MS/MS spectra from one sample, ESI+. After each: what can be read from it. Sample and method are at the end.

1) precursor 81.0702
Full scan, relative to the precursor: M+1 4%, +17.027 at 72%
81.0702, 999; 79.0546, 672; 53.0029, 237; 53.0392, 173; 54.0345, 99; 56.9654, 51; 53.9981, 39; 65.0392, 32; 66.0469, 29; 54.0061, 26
Precursor loses C2H4 to 53.0392. Low-mass fragments fit 79.0546 C6H7+. RT = 10.0 min Energy setting: 30.

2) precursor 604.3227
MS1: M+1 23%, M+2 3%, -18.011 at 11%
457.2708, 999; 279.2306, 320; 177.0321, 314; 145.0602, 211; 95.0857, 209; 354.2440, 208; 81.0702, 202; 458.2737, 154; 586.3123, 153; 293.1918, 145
Tentative composition C28H50N3O9S+. RT = 10.0 min Energy setting: 30.
Fragment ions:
81.0702: C6H9+
95.0857: C7H11+
145.0602: C5H9N2O3+
177.0321: C5H9N2O3S+
293.1918: C16H27N3S+•

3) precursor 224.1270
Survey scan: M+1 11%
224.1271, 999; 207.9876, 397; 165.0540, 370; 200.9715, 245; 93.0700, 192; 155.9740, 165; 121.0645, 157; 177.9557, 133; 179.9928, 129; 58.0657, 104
Tentative composition C12H18NO3+. This scan alone may not settle the call. RT = 10.0 min Energy setting: 30.

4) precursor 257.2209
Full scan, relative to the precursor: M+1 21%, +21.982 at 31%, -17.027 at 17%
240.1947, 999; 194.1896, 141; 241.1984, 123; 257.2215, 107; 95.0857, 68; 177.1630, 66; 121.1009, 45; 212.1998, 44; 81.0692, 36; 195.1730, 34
Ion C14H29N2O2+, likely [M+H]+ of C14H28N2O2; structure open. Likely class: Fatty Acyls. RT = 10.0 min Energy setting: 30.
Fragment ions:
95.0857: C7H11+
121.1009: C9H13+
177.1630: C13H21+ loss of CH8N2O2
194.1896: C13H24N+ loss of CH5NO2
212.1998: C13H26NO+ loss of CH3NO
240.1947: C14H26NO2+ loss of NH3
257.2215: C14H29N2O2+ (precursor)
Ranked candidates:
tetradecanediamide, NC(=O)CCCCCCCCCCCCC(N)=O as [M+H]+ (0.44)
13-cyanotridecanoic acid, N#CCCCCCCCCCCCCC(=O)O as [M+NH4]+ (0.07)
none of these (0.49)

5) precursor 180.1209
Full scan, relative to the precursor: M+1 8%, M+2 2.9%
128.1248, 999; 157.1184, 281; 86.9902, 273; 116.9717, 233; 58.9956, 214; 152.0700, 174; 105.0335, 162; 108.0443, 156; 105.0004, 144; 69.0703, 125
Unknown. RT = 10.0 min Energy setting: 30.

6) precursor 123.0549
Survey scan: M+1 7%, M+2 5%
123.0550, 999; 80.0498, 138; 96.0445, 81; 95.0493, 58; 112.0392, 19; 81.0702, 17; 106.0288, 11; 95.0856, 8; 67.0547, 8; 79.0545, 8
Tentatively Nicotinamide, NC(=O)c1cccnc1 (C6H6N2O, [M+H]+). Likely class: Pyridines and derivatives. RT = 10.0 min Energy setting: 30.
Fragment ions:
67.0547: C5H7+ loss of CN2O
80.0498: C5H6N+ loss of HNCO
96.0445: C5H6NO+ loss of HCN
106.0288: C6H4NO+ loss of NH3
123.0550: C6H7N2O+ (precursor)
Ranked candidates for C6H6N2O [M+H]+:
Nicotinamide, NC(=O)c1cccnc1 (0.57)
none of these (0.43)

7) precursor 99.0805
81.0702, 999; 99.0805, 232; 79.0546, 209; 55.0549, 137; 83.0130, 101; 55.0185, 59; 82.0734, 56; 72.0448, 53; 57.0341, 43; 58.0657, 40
Ion C6H11O+, likely [M+H]+ of C6H10O; structure open. The spectrum may be mixed. RT = 10.0 min Energy setting: 30.
Fragment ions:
55.0185: C3H3O+ loss of C3H8
55.0549: C4H7+ loss of C2H4O
57.0341: C3H5O+ loss of C3H6
81.0702: C6H9+ loss of H2O
99.0805: C6H11O+ (precursor)
Ranked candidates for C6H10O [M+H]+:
Cyclohexanone, O=C1CCCCC1 (0.25)
3-methylcyclopentanone, CC1CCC(=O)C1 (0.08)
4-hexen-3-one, CC=CC(=O)CC (0.07)
none of these (0.60)

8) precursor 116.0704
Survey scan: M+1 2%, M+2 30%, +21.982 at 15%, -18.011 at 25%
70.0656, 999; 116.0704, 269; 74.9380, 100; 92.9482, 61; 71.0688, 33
Tentatively Proline, O=C(O)C1CCCN1 (C5H9NO2, [M+H]+). Likely class: Carboxylic acids and derivatives. RT = 10.0 min Energy setting: 30.
Fragment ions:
70.0656: C4H8N+ loss of CH2O2
116.0704: C5H10NO2+ (precursor)
Ranked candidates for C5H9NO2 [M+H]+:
Proline, O=C(O)C1CCCN1 (0.62)
2-(prop-1-enylamino)acetic acid, CC=CNCC(=O)O (0.03)
none of these (0.35)

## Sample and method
Species: Homo sapiens
Sample: time: 72 h pyruvate deprivation; material: colorectal cancer cells; method: positive mode, HSS T3 reversed phase; strain: RKO; treatment: nicotinamide 10 mM for 6 h, then pyruvate deprivation; genotype: wild-type
Study: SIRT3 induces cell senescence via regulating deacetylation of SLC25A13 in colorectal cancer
